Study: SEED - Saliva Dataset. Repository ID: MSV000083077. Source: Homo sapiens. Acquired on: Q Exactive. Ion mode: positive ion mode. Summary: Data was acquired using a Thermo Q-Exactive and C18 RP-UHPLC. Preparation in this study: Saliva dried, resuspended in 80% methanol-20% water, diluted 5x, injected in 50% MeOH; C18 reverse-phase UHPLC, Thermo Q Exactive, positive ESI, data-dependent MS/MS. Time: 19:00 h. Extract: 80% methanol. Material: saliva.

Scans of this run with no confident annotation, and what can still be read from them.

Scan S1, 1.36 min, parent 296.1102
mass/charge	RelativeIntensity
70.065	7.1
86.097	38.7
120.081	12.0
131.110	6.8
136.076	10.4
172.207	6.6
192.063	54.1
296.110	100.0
Small ions: 136.076 C8H10NO+, 120.081 C8H10N+, 86.097 C5H12N+, 70.065 C4H8N+. Commonly read as 136.076 (tyrosine immonium), 120.081 (phenylalanine immonium), 86.097 (leucine or isoleucine immonium), though other structures fit. Formula candidates: C12H19NNaO6+, score 0.14.

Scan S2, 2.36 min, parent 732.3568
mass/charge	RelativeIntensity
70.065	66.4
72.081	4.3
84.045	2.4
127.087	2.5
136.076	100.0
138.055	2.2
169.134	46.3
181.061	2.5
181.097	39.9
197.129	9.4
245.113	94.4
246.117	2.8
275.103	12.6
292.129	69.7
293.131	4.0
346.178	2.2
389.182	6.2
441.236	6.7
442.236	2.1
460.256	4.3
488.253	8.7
Small ions: 169.134 C9H17N2O+, 136.076 C8H10NO+, 70.065 C4H8N+. Commonly read as 136.076 (tyrosine immonium), 70.065 (proline immonium), though other structures fit.

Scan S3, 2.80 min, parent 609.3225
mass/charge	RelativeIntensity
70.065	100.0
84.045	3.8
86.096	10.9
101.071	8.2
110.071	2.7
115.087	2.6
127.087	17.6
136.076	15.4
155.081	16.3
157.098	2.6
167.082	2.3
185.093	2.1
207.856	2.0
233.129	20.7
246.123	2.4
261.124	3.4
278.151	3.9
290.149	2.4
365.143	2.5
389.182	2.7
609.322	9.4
Small ions: 136.076 C8H10NO+, 127.087 C6H11N2O+, 101.071 C4H9N2O+, 86.096 C5H12N+, 70.065 C4H8N+. Commonly read as 136.076 (tyrosine immonium), 70.065 (proline immonium), though other structures fit.
